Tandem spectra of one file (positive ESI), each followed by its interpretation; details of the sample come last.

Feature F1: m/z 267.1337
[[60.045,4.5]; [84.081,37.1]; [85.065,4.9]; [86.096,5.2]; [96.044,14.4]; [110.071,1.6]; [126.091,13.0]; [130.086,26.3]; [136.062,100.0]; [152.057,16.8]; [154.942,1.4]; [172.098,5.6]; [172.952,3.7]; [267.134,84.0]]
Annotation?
Composition C13H19N2O4+; not identified further. A better scan would help confirm this. It comes off at 24 s.

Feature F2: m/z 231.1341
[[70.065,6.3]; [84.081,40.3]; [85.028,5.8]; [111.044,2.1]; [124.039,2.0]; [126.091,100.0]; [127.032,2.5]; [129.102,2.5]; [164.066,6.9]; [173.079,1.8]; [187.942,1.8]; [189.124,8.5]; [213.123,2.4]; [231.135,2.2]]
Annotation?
[M+H]+ of C10H18N2O4, probably N,N'-Diacetyl-lysine, CC(=O)NCCCCC(NC(C)=O)C(=O)O. It comes off at 31 s.
Structure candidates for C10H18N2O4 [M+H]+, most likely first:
- N,N'-Diacetyl-lysine, CC(=O)NCCCCC(NC(C)=O)C(=O)O, p=0.75
- something else, p=0.25
Peak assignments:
- m/z 231.135 precursor
- m/z 189.124 C8H17N2O3+ (C2H2O lost)
- m/z 126.091 C7H12NO+ (C3H7NO3 lost)
- m/z 85.028 C4H5O2+ (C6H14N2O2 lost)
- m/z 84.081 C5H10N+ (C5H9NO4 lost)
- m/z 70.065 C4H8N+ (C6H11NO4 lost)

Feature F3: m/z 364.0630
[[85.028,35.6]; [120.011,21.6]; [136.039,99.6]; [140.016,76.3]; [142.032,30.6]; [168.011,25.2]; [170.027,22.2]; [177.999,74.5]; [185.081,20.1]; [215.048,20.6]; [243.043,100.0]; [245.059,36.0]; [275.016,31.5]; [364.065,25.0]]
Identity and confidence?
Formula candidates: C12H18N3O6S2+ (97% of fragment height); C20H14NO4S+ (79% of fragment height). The first would be C12H17N3O6S2 as [M+H]+. Assuming C12H18N3O6S2+: peaks explained: 275.016 C9H11N2O4S2+, 245.059 C9H13N2O4S+, 243.043 C9H11N2O4S+, 215.048 C8H11N2O3S+, 185.081 C9H13O4+, 177.999 C5H8NO2S2+, 170.027 C7H8NO2S+, 168.011 C7H6NO2S+, 142.032 C6H8NOS+, 140.016 C6H6NOS+, 136.039 C7H6NO2+, 120.011 C3H6NO2S+, 85.028 C4H5O2+. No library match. It comes off at 23 s.

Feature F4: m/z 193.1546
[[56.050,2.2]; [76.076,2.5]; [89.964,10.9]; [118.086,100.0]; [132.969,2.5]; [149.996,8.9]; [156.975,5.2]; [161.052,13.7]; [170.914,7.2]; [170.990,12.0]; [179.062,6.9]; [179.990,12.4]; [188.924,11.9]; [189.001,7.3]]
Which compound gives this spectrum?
Ion formula probably C8H21N2O3+. It comes off at 18 s.
Peak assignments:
- m/z 118.086 C5H12NO2+ (C3H9NO lost)

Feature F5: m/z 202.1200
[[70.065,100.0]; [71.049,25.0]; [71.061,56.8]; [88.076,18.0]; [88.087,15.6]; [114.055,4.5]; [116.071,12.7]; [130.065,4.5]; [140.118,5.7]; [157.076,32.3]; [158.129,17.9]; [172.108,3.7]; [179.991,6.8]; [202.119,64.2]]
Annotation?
C8H16N3O3+; most likely C8H15N3O3 as [M+H]+. No structure assigned. It comes off at 24 s.
Peak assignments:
- m/z 202.119 precursor
- m/z 158.129 C7H16N3O+ (CO2 lost)
- m/z 140.118 C7H14N3+ (CH2O3 lost)
- m/z 116.071 C5H10NO2+ (C3H6N2O lost)
- m/z 114.055 C5H8NO2+ (C3H8N2O lost)
- m/z 88.087 C3H10N3+ (C5H6O3 lost)
- m/z 88.076 C4H10NO+ (C4H6N2O2 lost)
- m/z 71.061 C3H7N2+ (C5H9NO3 lost)
- m/z 71.049 C4H7O+ (C4H9N3O2 lost)
- m/z 70.065 C4H8N+ (C4H8N2O3 lost)

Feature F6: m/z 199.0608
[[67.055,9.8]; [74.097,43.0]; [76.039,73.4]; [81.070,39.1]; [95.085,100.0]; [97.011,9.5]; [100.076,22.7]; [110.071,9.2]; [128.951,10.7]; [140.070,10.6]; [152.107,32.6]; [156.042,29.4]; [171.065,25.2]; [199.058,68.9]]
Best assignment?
Mass differences fit CO to 171.065. By mass alone: 171.065 C8H11O4+, 95.085 C7H11+, 81.070 C6H9+, 76.039 C2H6NO2+, 67.055 C5H7+. Formula: undetermined. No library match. It comes off at 44 s.

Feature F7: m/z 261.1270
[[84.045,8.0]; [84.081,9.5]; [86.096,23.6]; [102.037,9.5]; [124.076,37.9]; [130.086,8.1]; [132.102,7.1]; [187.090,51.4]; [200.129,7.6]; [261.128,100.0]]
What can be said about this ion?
Formula candidates: C11H21N2O3S+ (100% of fragment height). The first would be C11H20N2O3S as [M+H]+. Assuming C11H21N2O3S+: peaks explained: 200.129 C10H18NO3+, 187.090 C8H15N2OS+, 132.102 C6H14NO2+, 130.086 C6H12NO2+, 124.076 C7H10NO+, 102.037 C4H8NS+, 86.096 C5H12N+, 84.081 C5H10N+, 84.045 C4H6NO+. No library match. It comes off at 49 s.

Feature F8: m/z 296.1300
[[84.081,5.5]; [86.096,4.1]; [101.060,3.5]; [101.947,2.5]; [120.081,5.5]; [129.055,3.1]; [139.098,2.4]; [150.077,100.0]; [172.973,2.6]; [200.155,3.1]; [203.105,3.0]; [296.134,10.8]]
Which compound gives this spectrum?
By mass alone: 150.077 C6H8N5+, 120.081 C8H10N+, 84.081 C5H10N+. Formula: undetermined. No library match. It comes off at 41 s.

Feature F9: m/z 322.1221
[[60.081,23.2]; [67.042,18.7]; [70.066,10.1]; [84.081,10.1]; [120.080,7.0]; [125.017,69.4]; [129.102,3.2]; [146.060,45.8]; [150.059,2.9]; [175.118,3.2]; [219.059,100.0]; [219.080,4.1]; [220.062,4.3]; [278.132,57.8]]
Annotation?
Mass differences fit CO2 to 278.132. Formula candidates: C15H20N3O3S+ (92% of fragment height). The first would be C15H19N3O3S as [M+H]+. Assuming C15H20N3O3S+: fragments: 278.132 C14H20N3OS+, 219.080 C8H15N2O3S+, 219.059 C11H11N2OS+, 146.060 C9H8NO+, 125.017 C5H5N2S+, 120.080 C8H10N+, 84.081 C5H10N+, 70.066 C4H8N+, 60.081 C3H10N+. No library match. It comes off at 28 s.

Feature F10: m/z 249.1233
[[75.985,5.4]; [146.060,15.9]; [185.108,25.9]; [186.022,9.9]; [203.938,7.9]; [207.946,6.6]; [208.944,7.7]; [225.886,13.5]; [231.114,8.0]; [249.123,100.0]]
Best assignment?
C13H17N2O3+; most likely C13H16N2O3 as [M+H]+. No structure assigned. It comes off at 51 s.

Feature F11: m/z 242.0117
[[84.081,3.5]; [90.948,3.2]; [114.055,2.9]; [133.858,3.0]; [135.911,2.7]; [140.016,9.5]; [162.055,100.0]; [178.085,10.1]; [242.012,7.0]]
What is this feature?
Ion formula probably C9H8NO5S+. It comes off at 46 s.
Peak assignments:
- m/z 242.012 precursor
- m/z 162.055 C9H8NO2+ (SO3 lost)
- m/z 140.016 C6H6NOS+ (C3H2O4 lost)

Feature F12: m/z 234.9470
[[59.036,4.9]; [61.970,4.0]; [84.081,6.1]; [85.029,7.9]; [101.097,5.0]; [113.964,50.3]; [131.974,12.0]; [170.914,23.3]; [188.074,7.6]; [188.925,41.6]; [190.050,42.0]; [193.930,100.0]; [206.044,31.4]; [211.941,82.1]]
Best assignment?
Likely inorganic or metal-containing ion. It comes off at 43 s.

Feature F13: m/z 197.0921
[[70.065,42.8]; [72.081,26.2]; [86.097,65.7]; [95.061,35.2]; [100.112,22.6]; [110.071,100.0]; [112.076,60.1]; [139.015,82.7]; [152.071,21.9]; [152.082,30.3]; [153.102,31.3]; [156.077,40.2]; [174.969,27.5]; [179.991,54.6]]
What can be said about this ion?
Ion formula probably C9H13N2O3+. The call may need more than this one scan. It comes off at 25 s.

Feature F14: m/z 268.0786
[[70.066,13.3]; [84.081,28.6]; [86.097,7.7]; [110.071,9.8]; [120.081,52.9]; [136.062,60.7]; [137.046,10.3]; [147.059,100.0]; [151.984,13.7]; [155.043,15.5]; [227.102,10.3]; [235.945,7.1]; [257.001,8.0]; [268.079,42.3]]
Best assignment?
C8H18N3O3S2+; most likely C8H17N3O3S2 as [M+H]+. No structure assigned. A better scan would help confirm this. It comes off at 32 s.
Structure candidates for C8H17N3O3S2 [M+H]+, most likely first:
- NCCC(=O)NCCSSCC(N)C(=O)O (in silico), p=0.17
- something else, p=0.83
Peak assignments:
- m/z 268.079 precursor
- m/z 151.984 C3H6NO2S2+ (C5H12N2O lost)
- m/z 147.059 C5H11N2OS+ (C3H7NO2S lost)
- m/z 137.046 C5H13S2+ (C3H5N3O3 lost)
- m/z 120.081 C8H10N+ (H8N2O3S2 lost)
- m/z 110.071 C5H8N3+ (C3H10O3S2 lost)
- m/z 86.097 C5H12N+ (C3H6N2O3S2 lost)
- m/z 84.081 C5H10N+ (C3H8N2O3S2 lost)
- m/z 70.066 C4H8N+ (C4H10N2O3S2 lost)

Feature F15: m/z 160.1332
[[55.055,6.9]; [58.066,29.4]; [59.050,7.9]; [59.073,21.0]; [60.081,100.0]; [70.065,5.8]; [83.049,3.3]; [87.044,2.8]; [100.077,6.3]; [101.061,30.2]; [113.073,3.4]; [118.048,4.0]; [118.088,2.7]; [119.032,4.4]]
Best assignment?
Mass differences fit C3H9N to 101.061. By mass alone: 70.065 C4H8N+, 60.081 C3H10N+, 59.050 C3H7O+, 58.066 C3H8N+, 55.055 C4H7+. Formula: undetermined. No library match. It comes off at 20 s.

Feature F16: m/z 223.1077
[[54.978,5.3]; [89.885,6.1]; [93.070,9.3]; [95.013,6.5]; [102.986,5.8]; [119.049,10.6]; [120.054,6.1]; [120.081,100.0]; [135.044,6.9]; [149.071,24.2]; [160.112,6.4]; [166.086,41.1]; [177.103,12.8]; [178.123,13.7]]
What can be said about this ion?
Likely Glycyl-phenylalanine, NCC(=O)NC(Cc1ccccc1)C(=O)O or a close isomer (C11H14N2O3, [M+H]+). Class: Carboxylic acids and derivatives. It comes off at 49 s.
Structure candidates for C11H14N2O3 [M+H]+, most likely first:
- Glycyl-phenylalanine, NCC(=O)NC(Cc1ccccc1)C(=O)O, p=0.88
- something else, p=0.12
Peak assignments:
- m/z 177.103 C10H13N2O+ (CH2O2 lost)
- m/z 166.086 C9H12NO2+ (C2H3NO lost)
- m/z 149.071 C8H9N2O+ (C3H6O2 lost)
- m/z 135.044 C8H7O2+ (C3H8N2O lost)
- m/z 120.081 C8H10N+ (C3H5NO3 lost)
- m/z 119.049 C8H7O+ (C3H8N2O2 lost)
- m/z 95.013 C5H3O2+ (C6H12N2O lost)
- m/z 93.070 C7H9+ (C4H6N2O3 lost)

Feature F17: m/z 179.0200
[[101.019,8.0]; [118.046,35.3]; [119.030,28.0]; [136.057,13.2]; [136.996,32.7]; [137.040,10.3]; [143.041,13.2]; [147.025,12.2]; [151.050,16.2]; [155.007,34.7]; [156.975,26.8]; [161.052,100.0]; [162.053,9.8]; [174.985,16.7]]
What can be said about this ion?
Formula: undetermined. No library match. It comes off at 18 s.

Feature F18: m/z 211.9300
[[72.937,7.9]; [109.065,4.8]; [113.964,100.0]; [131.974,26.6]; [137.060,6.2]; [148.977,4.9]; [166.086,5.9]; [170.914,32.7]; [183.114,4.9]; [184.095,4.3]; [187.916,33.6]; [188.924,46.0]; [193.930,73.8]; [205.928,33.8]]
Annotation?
Likely inorganic or metal-containing ion. It comes off at 46 s.

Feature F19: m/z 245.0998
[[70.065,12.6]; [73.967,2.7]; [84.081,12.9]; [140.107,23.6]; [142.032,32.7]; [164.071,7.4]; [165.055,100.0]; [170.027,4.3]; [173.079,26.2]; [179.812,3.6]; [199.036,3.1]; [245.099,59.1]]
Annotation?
By mass alone: 140.107 C8H14NO+, 84.081 C5H10N+, 70.065 C4H8N+. Formula: undetermined. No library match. It comes off at 56 s.

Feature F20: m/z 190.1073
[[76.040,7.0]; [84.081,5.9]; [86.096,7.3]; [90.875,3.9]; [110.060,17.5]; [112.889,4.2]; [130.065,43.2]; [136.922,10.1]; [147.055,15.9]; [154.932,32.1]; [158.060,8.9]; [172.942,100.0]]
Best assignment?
Ion formula probably C8H16NO4+. Some main peaks are unassigned, so the spectrum may be mixed. It comes off at 46 s.

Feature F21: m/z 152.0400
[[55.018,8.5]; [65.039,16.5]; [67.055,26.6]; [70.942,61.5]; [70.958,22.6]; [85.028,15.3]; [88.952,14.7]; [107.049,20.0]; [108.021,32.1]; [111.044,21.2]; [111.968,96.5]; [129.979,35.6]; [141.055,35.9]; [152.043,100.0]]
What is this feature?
Formula: undetermined. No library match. It comes off at 65 s.

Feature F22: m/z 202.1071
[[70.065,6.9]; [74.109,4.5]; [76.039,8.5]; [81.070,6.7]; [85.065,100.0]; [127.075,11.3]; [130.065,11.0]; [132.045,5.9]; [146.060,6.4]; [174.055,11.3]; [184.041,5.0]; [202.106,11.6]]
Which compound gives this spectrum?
[M+H]+ of C9H15NO4; best candidate, uncertain: 2-[[2-(oxan-2-yl)acetyl]amino]acetic acid, O=C(O)CNC(=O)CC1CCCCO1. Class: Carboxylic acids and derivatives. It comes off at 67 s.
Structure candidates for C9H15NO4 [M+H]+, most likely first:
- 2-[[2-(oxan-2-yl)acetyl]amino]acetic acid, O=C(O)CNC(=O)CC1CCCCO1, p=0.67
- something else, p=0.33
Peak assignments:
- m/z 202.106 precursor
- m/z 132.045 C8H6NO+ (CH10O3 lost)
- m/z 130.065 C9H8N+ (H8O4 lost)
- m/z 127.075 C7H11O2+ (C2H5NO2 lost)
- m/z 85.065 C5H9O+ (C4H7NO3 lost)
- m/z 81.070 C6H9+ (C3H7NO4 lost)
- m/z 76.039 C2H6NO2+ (C7H10O2 lost)
- m/z 70.065 C4H8N+ (C5H8O4 lost)

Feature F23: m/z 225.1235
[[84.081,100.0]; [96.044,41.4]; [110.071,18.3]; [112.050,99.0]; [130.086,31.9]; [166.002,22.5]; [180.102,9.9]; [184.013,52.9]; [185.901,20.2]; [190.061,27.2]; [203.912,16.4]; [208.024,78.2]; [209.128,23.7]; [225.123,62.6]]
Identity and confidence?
C11H17N2O3+; most likely C11H16N2O3 as [M+H]+. No structure assigned. It comes off at 20 s.

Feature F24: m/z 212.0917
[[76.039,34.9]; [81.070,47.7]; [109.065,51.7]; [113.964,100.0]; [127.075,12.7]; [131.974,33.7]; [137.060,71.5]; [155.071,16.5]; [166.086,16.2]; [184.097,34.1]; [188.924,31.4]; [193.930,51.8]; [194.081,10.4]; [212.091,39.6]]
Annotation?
Composition C10H14NO4+; not identified further. Class: Carboxylic acids and derivatives. It comes off at 67 s.
Peak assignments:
- m/z 212.091 precursor
- m/z 194.081 C10H12NO3+ (H2O lost)
- m/z 184.097 C9H14NO3+ (CO lost)
- m/z 166.086 C9H12NO2+ (CH2O2 lost)
- m/z 155.071 C8H11O3+ (C2H3NO lost)
- m/z 137.060 C8H9O2+ (C2H5NO2 lost)
- m/z 127.075 C7H11O2+ (C3H3NO2 lost)
- m/z 109.065 C7H9O+ (C3H5NO3 lost)
- m/z 81.070 C6H9+ (C4H5NO4 lost)
- m/z 76.039 C2H6NO2+ (C8H8O2 lost)

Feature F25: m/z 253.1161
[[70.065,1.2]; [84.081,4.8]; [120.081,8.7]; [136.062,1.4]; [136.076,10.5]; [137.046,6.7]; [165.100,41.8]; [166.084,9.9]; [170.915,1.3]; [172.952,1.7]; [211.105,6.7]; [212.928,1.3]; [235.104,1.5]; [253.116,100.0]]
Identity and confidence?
[M+Na]+ of C10H18N2O4; best candidate, uncertain: N,N'-Diacetyl-lysine, CC(=O)NCCCCC(NC(C)=O)C(=O)O. It comes off at 30 s.
Structure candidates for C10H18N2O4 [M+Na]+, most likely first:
- N,N'-Diacetyl-lysine, CC(=O)NCCCCC(NC(C)=O)C(=O)O, p=0.70
- something else, p=0.30
Peak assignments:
- m/z 253.116 precursor
- m/z 211.105 C8H16N2NaO3+ (C2H2O lost)
- m/z 166.084 C7H13NNaO2+ (C3H5NO2 lost)
- m/z 165.100 C7H14N2NaO+ (C3H4O3 lost)
- m/z 136.076 C8H10NO+ (C2H8NNaO3 lost)
- m/z 120.081 C8H10N+ (C2H8NNaO4 lost)
- m/z 84.081 C5H10N+ (C5H8NNaO4 lost)

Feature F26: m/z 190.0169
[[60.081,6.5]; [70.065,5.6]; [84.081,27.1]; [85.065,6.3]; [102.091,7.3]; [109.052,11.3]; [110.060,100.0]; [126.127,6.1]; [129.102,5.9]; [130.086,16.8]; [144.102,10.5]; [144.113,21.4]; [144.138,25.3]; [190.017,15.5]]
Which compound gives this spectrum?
Ion formula probably C6H8NO4S+. The call may need more than this one scan. It comes off at 27 s.
Structure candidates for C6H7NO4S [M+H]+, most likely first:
- 2-Aminophenyl sulfate, Nc1ccccc1OS(=O)(=O)O, p=0.07
- 4-aminophenyl hydrogen sulfate, Nc1ccc(OS(=O)(=O)O)cc1, p=0.05
- something else, p=0.88
Peak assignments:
- m/z 190.017 precursor
- m/z 110.060 C6H8NO+ (SO3 lost)
- m/z 109.052 C6H7NO+•
- m/z 70.065 C4H8N+ (C2O4S lost)

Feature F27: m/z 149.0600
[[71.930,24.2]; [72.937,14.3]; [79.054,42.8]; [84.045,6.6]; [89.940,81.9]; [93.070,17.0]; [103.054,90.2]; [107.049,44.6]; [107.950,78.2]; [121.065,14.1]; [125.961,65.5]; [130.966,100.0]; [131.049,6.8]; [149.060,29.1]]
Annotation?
C9H9O2+; most likely C9H8O2 as [M+H]+. No structure assigned. It comes off at 32 s.

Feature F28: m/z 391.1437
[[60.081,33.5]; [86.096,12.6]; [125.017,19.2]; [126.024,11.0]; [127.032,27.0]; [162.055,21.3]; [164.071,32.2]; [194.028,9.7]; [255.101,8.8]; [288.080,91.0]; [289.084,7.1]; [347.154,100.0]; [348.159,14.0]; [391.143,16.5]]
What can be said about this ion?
Mass differences fit CO2 to 347.154. By mass alone: 86.096 C5H12N+, 60.081 C3H10N+. Formula candidates: C18H23N4O4S+ (92% of fragment height). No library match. It comes off at 30 s.

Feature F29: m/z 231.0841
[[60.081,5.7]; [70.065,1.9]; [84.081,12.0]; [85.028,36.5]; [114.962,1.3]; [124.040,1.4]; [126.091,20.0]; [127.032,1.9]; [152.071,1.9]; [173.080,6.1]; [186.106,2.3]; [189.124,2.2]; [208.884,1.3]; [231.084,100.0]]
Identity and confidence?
By mass alone: 152.071 C8H10NO2+, 126.091 C7H12NO+, 84.081 C5H10N+, 70.065 C4H8N+, 60.081 C3H10N+. Formula: undetermined. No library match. It comes off at 33 s.

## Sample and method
Source: Mus musculus
Acquired on: Q Exactive
Study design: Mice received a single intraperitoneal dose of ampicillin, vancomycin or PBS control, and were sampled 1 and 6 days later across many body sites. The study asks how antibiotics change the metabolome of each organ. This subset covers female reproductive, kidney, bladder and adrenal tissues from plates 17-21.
Run details: method: C18 reverse phase, positive ESI, Q Exactive; sex: female; extract: methanol-water (1:1)
Dataset: ABX 3D Mouse Plates 17-21
Repository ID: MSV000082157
